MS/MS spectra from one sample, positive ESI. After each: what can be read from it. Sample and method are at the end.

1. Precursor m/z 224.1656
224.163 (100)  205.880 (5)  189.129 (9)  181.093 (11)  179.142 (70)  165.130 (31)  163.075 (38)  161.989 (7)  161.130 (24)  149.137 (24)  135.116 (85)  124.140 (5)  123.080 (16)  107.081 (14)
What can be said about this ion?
Best ion formula, uncertain: C13H22NO2+. Elutes at 136 s.
Fragment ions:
- 123.080 C8H11O+
- 135.116 C10H15+ (loss of C3H7NO2)
- 179.142 C12H19O+ (loss of CH3NO)
- 224.163 C13H22NO2+ (precursor)

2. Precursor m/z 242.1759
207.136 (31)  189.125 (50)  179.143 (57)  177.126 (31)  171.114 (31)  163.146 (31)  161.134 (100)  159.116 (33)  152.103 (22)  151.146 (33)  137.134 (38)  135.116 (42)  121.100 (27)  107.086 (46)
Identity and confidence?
Composition C13H24NO3+; not identified further. Elutes at 136 s.

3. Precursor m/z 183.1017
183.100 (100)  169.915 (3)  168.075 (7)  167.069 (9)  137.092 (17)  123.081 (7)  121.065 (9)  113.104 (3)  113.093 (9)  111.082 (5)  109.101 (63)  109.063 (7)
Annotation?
C10H15O3+; most likely C10H14O3 as [M+H]+. No structure assigned. Elutes at 149 s.
Structure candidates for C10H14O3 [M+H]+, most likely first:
- 2,6-dimethyl-4,10-dioxatricyclo[5.2.1.02,6]decan-3-one, CC12COC(=O)C1(C)C1CCC2O1: 7%
- CC12CCC(C=O)(OC1=O)C2(C)C: 7%
- 1,2,2-trimethyl-6-oxabicyclo[3.2.1]octane-7,8-dione, CC1(C)CCC2OC(=O)C1(C)C2=O: 6%
- 4,5-dimethyl-3a,4,5,6,7,7a-hexahydro-2-benzofuran-1,3-dione, CC1CCC2C(=O)OC(=O)C2C1C: 3%
- not listed: 77%
Fragment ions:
- 109.101 C8H13+ (loss of C2H2O3)
- 121.065 C8H9O+ (loss of C2H6O2)
- 123.081 C8H11O+ (loss of C2H4O2)
- 183.100 C10H15O3+ (precursor)

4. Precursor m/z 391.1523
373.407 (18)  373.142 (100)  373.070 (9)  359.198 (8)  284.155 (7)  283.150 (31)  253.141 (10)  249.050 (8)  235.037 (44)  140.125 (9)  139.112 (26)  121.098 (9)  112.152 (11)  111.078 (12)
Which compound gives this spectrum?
Neutral losses: H2O to 373.142. Low-mass fragments fit 139.112 C9H15O+. Elutes at 179 s.

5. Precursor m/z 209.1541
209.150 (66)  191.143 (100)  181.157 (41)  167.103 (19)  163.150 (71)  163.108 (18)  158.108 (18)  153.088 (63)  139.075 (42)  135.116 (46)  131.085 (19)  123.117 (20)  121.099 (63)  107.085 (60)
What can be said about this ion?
Neutral losses: H2O to 191.143. Low-mass fragments fit 123.117 C9H15+, 107.085 C8H11+. Elutes at 181 s.

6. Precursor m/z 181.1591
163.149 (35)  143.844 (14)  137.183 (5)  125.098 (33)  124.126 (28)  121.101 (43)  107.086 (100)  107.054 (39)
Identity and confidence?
C12H21O+; most likely C12H20O as [M+H]+. No structure assigned. Elutes at 186 s.
Fragment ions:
- 107.086 C8H11+ (loss of C4H10O)
- 121.101 C9H13+ (loss of C3H8O)
- 163.149 C12H19+ (loss of H2O)

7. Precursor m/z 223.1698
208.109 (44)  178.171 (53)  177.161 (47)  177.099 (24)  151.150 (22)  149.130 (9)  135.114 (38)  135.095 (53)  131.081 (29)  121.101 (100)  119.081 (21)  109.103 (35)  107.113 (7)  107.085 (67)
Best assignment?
Composition C14H23O2+; not identified further. Elutes at 197 s.

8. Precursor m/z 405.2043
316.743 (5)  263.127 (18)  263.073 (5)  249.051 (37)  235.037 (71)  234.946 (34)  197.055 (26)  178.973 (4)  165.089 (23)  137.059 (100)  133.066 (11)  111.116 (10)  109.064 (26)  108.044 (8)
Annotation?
Low-mass fragments fit 111.116 C8H15+. Elutes at 206 s.

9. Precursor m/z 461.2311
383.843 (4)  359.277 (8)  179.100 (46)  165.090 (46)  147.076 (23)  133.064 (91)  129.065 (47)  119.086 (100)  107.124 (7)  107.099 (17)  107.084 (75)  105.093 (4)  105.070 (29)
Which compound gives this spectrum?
Low-mass fragments fit 147.076 C5H11N2O3+, 119.086 C9H11+, 105.070 C8H9+. Elutes at 236 s.

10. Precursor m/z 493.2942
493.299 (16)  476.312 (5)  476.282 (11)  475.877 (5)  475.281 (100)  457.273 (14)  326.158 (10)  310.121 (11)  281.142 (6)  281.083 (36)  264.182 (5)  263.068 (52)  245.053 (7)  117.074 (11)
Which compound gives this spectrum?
Neutral losses: H2O to 475.281, 2 H2O to 457.273. Elutes at 238 s.

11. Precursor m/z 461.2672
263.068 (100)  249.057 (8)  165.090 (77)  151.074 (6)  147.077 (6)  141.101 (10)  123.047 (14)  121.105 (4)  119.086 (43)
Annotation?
Formula candidates: C22H41N2O6S+ (89% of fragment height). Low-mass fragments fit 119.086 C9H11+. Elutes at 252 s.

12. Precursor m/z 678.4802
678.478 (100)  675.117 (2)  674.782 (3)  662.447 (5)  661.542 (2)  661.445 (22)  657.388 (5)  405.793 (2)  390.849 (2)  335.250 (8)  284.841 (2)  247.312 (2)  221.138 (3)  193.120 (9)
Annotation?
Best ion formula, uncertain: C35H68NO11+. A better scan would help confirm this. Elutes at 279 s.

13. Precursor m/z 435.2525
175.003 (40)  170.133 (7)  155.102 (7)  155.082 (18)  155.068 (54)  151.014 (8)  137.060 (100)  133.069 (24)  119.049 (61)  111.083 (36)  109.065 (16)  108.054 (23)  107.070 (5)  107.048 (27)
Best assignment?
Low-mass fragments fit 109.065 C7H9O+, 107.070 C4H11O3+. Elutes at 290 s.

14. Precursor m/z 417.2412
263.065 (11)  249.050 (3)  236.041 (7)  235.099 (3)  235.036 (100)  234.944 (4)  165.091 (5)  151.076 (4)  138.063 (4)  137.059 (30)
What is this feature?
[M+H]+ of C21H37O6P; a weak lead is Salinipostin K, CCCCCCCCCCCCCOP1(=O)OCC2COC(=O)C2=C(CC)O1 or something close to it. Elutes at 312 s.
Structure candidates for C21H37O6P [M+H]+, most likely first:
- Salinipostin K, CCCCCCCCCCCCCOP1(=O)OCC2COC(=O)C2=C(CC)O1: 66%
- not listed: 34%
Fragment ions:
- 137.059 C8H9O2+
- 165.091 C10H13O2+
- 235.036 C8H12O6P+

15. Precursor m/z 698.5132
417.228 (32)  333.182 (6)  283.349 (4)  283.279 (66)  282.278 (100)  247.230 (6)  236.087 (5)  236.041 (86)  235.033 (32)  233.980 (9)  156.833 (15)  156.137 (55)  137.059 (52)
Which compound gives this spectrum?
Best ion formula, uncertain: C39H73NO7P+. Elutes at 314 s.

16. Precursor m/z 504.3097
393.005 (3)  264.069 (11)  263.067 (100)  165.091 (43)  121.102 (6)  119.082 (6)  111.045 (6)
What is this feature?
Low-mass fragments fit 121.102 C9H13+, 111.045 C6H7O2+. Elutes at 328 s.

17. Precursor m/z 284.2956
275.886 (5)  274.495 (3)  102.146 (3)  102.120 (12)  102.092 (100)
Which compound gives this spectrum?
C18H38NO+; most likely C18H37NO as [M+H]+. No structure assigned. Elutes at 336 s.
Fragment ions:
- 102.092 C5H12NO+

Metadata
Species: Salinispora pacifica
Mass spectrometer: 6520 Quadrupole Time-of-Flight LC/MS
Preparation in this study: Cultures grown in A1 medium, extracted with ethyl acetate at day 7 and 12; LC-MS on an Agilent 6520 Q-TOF, positive ionization.
Time: day 7
Medium: A1 medium
Setting: isolation site: Hawaii
Strain: CNT_855
Extract: ethyl acetate
Study: Salinispora chemotyping project
Repository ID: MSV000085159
